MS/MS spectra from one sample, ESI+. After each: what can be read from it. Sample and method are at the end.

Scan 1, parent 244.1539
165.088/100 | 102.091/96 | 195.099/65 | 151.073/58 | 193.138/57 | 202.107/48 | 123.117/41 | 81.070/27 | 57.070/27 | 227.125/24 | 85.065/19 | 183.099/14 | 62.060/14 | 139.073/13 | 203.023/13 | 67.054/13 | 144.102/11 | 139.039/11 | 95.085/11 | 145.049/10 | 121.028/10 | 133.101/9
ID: Composition C12H22NO4+; not identified further. A better scan would help confirm this. RT 48 s.

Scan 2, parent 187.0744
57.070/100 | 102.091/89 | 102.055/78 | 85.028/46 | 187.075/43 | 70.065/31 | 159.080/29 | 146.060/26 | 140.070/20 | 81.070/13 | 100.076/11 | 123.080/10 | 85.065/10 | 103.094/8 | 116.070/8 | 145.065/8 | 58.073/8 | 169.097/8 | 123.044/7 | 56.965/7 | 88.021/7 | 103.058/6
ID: Precursor loses CO to 159.080. Fragments with one fitting formula: 123.080 C8H11O+, 123.044 C7H7O2+, 85.065 C5H9O+, 85.028 C4H5O2+, 81.070 C6H9+, 70.065 C4H8N+, 57.070 C4H9+. Possible markers: 70.065 (proline immonium). RT 44 s.

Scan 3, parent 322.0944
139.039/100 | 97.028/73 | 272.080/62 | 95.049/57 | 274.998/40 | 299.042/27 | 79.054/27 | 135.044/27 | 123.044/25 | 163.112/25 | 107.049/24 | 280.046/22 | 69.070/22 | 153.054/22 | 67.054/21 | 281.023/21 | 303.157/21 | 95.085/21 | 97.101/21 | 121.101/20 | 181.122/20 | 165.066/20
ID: Tentative composition C12H20NO7S+. A better scan would help confirm this. Confidence 0.75. RT 44 s.
Annotated peaks: 67.054: C5H7+ | 69.070: C5H9+ | 79.054: C6H7+ | 95.049: C6H7O+ | 95.085: C7H11+ | 97.028: C5H5O2+ | 97.101: C7H13+ | 107.049: C7H7O+ | 121.101: C9H13+ | 123.044: C7H7O2+ | 135.044: C8H7O2+ | 139.039: C7H7O3+ | 153.054: C8H9O3+ | 163.112: C11H15O+ | 181.122: C11H17O2+ | 272.080: C8H18NO7S+ loss of C4H2

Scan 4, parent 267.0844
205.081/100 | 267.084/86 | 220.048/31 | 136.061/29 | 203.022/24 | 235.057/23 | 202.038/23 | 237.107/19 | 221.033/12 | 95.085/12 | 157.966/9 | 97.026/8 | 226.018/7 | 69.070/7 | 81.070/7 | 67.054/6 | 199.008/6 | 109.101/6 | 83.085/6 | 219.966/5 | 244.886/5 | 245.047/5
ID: Fragments with one fitting formula: 136.061 C5H6N5+, 109.101 C8H13+, 95.085 C7H11+, 83.085 C6H11+, 81.070 C6H9+, 69.070 C5H9+, 67.054 C5H7+. Possible markers: 136.061 (protonated adenine). RT 43 s.

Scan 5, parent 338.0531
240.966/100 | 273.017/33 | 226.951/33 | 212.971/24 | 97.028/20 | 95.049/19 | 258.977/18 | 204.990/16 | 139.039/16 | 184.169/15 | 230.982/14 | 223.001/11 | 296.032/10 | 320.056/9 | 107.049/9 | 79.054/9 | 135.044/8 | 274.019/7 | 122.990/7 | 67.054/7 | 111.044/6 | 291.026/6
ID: Probably not a sample metabolite as such: iron adduct ion, FeC13H18N2O5+. Confidence 0.65. RT 39 s.

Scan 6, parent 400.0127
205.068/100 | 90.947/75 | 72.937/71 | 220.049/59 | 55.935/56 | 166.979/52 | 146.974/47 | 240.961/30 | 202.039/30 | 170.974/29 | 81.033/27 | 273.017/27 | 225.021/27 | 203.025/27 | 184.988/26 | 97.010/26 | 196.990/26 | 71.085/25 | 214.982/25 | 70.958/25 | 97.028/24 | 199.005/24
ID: Fragments with one fitting formula: 97.028 C5H5O2+, 81.033 C5H5O+, 71.085 C5H11+. RT 42 s.

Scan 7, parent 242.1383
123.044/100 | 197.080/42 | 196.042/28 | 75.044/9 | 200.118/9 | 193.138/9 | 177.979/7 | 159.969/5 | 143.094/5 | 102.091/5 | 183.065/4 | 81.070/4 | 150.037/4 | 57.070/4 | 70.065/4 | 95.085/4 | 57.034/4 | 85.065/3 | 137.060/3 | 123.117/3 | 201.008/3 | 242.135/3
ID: Ion C12H20NO4+, likely [M+NH4]+ of C12H16O4; structure open. Confidence 0.80. RT 37 s.
Annotated peaks: 75.044: C3H7O2+ | 81.070: C6H9+ | 123.044: C7H7O2+ | 183.065: C9H11O4+ loss of C3H9N | 197.080: C10H13O4+ loss of C2H7N

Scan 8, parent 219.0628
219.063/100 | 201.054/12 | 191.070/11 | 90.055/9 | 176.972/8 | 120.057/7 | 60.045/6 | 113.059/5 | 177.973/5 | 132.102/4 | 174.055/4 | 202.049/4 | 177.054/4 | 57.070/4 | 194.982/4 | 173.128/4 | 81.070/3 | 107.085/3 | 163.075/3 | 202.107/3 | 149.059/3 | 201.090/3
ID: Fragments with one fitting formula: 113.059 C6H9O2+, 107.085 C8H11+, 90.055 C3H8NO2+, 81.070 C6H9+, 60.045 C2H6NO+, 57.070 C4H9+. RT 37 s.

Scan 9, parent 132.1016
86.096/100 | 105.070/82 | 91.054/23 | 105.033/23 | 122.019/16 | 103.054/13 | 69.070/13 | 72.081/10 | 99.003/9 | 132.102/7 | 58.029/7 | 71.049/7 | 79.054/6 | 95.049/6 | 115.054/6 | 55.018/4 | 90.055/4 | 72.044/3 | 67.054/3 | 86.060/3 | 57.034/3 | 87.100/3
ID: Ion C6H14NO2+, likely [M+H]+ of C6H13NO2; structure open. RT 44 s.

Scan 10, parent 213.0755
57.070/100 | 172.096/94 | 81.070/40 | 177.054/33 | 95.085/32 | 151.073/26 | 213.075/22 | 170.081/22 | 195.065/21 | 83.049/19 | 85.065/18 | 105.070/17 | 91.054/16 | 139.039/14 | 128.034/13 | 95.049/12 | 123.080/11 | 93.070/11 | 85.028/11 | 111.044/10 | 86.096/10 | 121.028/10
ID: Precursor loses H2O to 195.065, 2 H2O to 177.054. Fragments with one fitting formula: 139.039 C7H7O3+, 123.080 C8H11O+, 111.044 C6H7O2+, 105.070 C8H9+, 95.085 C7H11+, 95.049 C6H7O+, 93.070 C7H9+, 91.054 C7H7+, 85.065 C5H9O+, 85.028 C4H5O2+, 83.049 C5H7O+, 81.070 C6H9+, 57.070 C4H9+. Possible markers: 91.054 (benzyl or tropylium). RT 38 s.

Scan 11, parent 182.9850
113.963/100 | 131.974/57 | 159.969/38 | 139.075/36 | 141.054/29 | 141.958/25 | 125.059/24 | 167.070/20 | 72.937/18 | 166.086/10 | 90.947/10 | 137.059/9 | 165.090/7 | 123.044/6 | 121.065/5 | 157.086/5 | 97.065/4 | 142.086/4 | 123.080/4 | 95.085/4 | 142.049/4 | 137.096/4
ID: Probably not a sample metabolite as such: iron adduct ion, FeC5H7N2O2+. Confidence 0.94. RT 49 s.

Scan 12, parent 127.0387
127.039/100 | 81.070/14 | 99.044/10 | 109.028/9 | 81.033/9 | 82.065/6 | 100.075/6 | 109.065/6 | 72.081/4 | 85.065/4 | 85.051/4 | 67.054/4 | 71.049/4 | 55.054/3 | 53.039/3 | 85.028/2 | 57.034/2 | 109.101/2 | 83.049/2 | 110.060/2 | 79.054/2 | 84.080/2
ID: Precursor loses H2O to 109.028, CO to 99.044, CH2O2 to 81.033, C2H2O3 to 53.039. Fragments with one fitting formula: 109.028 C6H5O2+, 99.044 C5H7O2+, 85.028 C4H5O2+, 83.049 C5H7O+, 81.033 C5H5O+, 79.054 C6H7+, 71.049 C4H7O+, 67.054 C5H7+, 57.034 C3H5O+, 55.054 C4H7+, 53.039 C4H5+. RT 45 s.

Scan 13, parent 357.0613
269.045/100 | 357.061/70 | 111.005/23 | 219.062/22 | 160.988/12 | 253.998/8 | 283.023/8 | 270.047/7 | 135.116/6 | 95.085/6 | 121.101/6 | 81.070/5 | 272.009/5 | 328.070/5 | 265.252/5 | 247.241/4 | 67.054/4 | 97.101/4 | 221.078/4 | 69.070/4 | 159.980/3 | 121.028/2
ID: Fragments with one fitting formula: 135.116 C10H15+, 121.101 C9H13+, 95.085 C7H11+, 81.070 C6H9+. RT 39 s.

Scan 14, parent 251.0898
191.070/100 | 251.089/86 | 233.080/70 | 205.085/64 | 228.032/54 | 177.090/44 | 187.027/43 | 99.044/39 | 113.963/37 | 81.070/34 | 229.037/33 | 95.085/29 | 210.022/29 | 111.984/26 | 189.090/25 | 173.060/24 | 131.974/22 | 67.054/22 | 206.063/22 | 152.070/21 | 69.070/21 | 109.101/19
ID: Precursor loses H2O to 233.080, CH2O2 to 205.085, C2H4O2 to 191.070, C2H2O3 to 177.090. Fragments with one fitting formula: 109.101 C8H13+, 99.044 C5H7O2+, 95.085 C7H11+, 81.070 C6H9+, 69.070 C5H9+, 67.054 C5H7+. RT 44 s.

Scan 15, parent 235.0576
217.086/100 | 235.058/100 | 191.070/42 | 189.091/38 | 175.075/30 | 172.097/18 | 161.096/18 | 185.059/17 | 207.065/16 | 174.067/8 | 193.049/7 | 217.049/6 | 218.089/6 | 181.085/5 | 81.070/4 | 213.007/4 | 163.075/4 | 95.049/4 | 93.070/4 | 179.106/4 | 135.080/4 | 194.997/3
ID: Tentative composition C10H12NaO5+. Another ion of the same compound would help confirm this. RT 39 s.

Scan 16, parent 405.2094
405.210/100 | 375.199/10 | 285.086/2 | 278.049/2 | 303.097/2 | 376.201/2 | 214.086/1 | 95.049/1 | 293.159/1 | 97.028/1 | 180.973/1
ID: Precursor loses CH2O to 375.199. Fragments with one fitting formula: 97.028 C5H5O2+, 95.049 C6H7O+. RT 50 s.

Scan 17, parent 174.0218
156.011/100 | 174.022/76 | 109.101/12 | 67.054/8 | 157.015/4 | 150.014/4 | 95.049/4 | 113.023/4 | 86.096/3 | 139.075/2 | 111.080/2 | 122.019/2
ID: Tentative composition C6H8NO3S+. Confidence 0.64. RT 38 s.
Annotated peaks: 67.054: C5H7+ | 95.049: C6H7O+ loss of HNO2S | 156.011: C6H6NO2S+ loss of H2O | 174.022: precursor
Candidates for C6H7NO3S [M+H]+, with the chance of each: 2-(1-hydroxyethyl)-1,3-thiazole-4-carboxylic acid, CC(O)c1nc(C(=O)O)cs1 (14%) | other (86%)

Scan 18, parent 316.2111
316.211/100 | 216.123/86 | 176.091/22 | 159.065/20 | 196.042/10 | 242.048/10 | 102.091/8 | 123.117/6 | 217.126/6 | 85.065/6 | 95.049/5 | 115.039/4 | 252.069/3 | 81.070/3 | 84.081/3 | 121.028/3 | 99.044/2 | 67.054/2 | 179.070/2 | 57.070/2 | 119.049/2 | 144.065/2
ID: [M+H]+ of C16H29NO5; best candidate, uncertain: COC(=O)CCC(=O)OCCN1C(C)(C)CC(O)CC1(C)C. Confidence 0.63. RT 43 s.
Annotated peaks: 85.065: C5H9O+ | 95.049: C6H7O+ | 102.091: C5H12NO+ | 115.039: C5H7O3+ | 123.117: C9H15+ | 159.065: C7H11O4+ | 176.091: C7H14NO4+ | 216.123: C10H18NO4+ | 316.211: precursor
Candidates for C16H29NO5 [M+H]+, with the chance of each: COC(=O)CCC(=O)OCCN1C(C)(C)CC(O)CC1(C)C (63%) | C=C(CC(=O)OC)OOCCN1C(C)(C)CC(O)CC1(C)C (6%) | COC(=O)CCC(=O)OCCN1C(C)(C)CCC(O)C1(C)C (3%) | other (28%)

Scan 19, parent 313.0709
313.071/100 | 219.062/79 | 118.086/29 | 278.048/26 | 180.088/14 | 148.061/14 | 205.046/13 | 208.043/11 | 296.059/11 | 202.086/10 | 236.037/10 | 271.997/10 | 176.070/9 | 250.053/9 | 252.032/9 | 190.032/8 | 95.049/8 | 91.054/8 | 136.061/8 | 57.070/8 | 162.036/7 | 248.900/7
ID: Ion C12H18NaO6S+, likely [M+Na]+ of C12H18O6S; structure open. RT 50 s.

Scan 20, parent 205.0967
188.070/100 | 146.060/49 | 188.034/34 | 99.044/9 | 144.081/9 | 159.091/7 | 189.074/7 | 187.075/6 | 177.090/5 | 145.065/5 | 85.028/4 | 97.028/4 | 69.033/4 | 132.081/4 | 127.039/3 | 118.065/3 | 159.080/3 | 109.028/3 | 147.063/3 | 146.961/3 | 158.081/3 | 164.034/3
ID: [M+H]+ of C11H12N2O2, probably Tryptophan, NC(Cc1c[nH]c2ccccc12)C(=O)O. Class: Indoles and derivatives. Confidence 0.86. RT 45 s.
Annotated peaks: 85.028: C4H5O2+ | 99.044: C5H7O2+ | 144.081: C10H10N+ loss of CH3NO2 | 145.065: C10H9O+ loss of CH4N2O | 146.060: C9H8NO+ loss of C2H5NO | 159.091: C10H11N2+ tryptophan immonium | 188.070: C11H10NO2+ loss of NH3
Candidates for C11H12N2O2 [M+H]+, with the chance of each: Tryptophan, NC(Cc1c[nH]c2ccccc12)C(=O)O (86%) | other (14%)

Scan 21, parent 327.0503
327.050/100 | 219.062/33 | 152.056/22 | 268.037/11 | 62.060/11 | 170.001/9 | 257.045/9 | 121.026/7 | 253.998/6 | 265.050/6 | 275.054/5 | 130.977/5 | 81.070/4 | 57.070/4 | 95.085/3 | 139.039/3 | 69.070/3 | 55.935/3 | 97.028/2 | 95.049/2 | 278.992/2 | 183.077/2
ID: Ion C12H16NaO7S+, likely [M+Na]+ of C12H16O7S; structure open. Confidence 0.80. RT 39 s.
Annotated peaks: 57.070: C4H9+ | 69.070: C5H9+ | 81.070: C6H9+ | 95.049: C6H7O+ | 95.085: C7H11+ | 97.028: C5H5O2+ | 121.026: C5H6NaO2+ | 130.977: C2H4NaO3S+ | 139.039: C7H7O3+ | 183.077: C11H12NaO+ | 219.062: C10H12NaO4+ | 257.045: C9H14NaO5S+ loss of C3H2O2 | 265.050: C11H14NaO4S+ loss of CH2O3 | 268.037: C10H13NaO5S+• | 327.050: precursor

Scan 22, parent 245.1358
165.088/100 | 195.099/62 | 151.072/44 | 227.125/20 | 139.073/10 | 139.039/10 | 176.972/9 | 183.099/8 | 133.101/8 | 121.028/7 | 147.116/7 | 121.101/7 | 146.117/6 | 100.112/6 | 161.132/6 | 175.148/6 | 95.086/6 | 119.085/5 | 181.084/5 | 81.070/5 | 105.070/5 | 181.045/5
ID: Tentative composition C8H17N6O3+. Confidence 0.70. RT 42 s.
Annotated peaks: 165.088: C6H9N6+ loss of C2H8O3 | 181.084: C6H9N6O+ loss of C2H8O2 | 183.099: C6H11N6O+ loss of C2H6O2 | 195.099: C7H11N6O+ loss of CH6O2 | 227.125: C8H15N6O2+ loss of H2O
Candidates for C8H16N6O3 [M+H]+, with the chance of each: COCNc1nc(NCO)nc(NCOC)n1 (30%) | COCN(COC)c1nc(N)nc(NCO)n1 (18%) | other (52%)

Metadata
Source: Alternaria
Acquired on: Q Exactive
Preparation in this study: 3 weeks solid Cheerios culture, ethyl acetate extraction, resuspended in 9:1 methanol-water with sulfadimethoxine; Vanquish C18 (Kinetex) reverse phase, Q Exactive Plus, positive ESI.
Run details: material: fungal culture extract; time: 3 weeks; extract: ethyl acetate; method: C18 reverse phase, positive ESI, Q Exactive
Study: Chemical and Genetic Fungal Diversity
Accession: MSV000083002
